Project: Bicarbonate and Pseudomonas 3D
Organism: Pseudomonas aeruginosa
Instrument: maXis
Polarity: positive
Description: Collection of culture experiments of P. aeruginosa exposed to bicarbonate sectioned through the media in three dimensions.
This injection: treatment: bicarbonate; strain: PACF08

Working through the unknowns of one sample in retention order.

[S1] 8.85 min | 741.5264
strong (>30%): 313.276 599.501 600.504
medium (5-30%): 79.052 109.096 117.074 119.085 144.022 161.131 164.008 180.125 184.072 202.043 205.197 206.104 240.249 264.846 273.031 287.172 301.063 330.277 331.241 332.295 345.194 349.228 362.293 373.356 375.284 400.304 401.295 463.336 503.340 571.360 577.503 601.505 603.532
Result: Ion formula probably C41H75NO8P+. Class: Glycerophospholipids. What was isolated is the M+1 isotope of that ion. Confidence 0.90.

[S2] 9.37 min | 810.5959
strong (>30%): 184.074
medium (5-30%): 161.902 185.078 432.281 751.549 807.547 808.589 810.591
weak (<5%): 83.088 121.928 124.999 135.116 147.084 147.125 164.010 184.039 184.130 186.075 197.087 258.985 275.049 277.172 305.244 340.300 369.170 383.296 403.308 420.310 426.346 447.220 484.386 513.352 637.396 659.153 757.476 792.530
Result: Likely the lipid PC 38:4 (C46H84NO8P, [M+H]+). Confidence 0.75.
Peak assignments: 420.310 C25H42NO4+ | 383.296 C26H39O2+ | 340.300 C24H38N+ | 186.075 C8H12NO4+ | 184.074 C5H15NO4P+ | 184.039 C11H6NO2+ | 164.010 C4H7NO4P+ | 135.116 C10H15+ | 124.999 C2H6O4P+

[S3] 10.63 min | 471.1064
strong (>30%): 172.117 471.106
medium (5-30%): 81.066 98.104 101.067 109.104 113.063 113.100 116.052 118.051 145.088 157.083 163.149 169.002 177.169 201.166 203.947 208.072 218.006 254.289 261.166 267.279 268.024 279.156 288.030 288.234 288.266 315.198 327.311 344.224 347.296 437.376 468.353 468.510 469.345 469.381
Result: Fragments with one fitting formula: 163.149 C12H19+. Ranked ion formulas (unconfirmed): C19H23N2O10S+ (50% of fragment height).

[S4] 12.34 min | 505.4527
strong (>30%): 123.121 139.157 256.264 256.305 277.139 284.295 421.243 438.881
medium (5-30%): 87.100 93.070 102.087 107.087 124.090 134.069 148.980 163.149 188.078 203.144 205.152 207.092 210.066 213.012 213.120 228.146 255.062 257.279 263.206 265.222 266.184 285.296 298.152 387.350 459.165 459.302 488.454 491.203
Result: Fragments with one fitting formula: 163.149 C12H19+, 93.070 C7H9+.

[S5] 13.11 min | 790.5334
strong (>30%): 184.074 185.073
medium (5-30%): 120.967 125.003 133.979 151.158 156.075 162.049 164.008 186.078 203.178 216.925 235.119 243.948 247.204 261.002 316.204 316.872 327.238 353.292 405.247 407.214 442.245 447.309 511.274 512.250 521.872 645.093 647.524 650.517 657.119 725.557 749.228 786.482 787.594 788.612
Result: Ion formula probably C43H78NNaO8P+. Class: Glycerophospholipids. Another ion of the same compound would help confirm this. Confidence 0.78.
Peak assignments: 650.517 C42H68NO4+ | 235.119 C13H17NO3+• | 164.008 C2H8NNaO4P+ | 120.967 C2H2O4P+
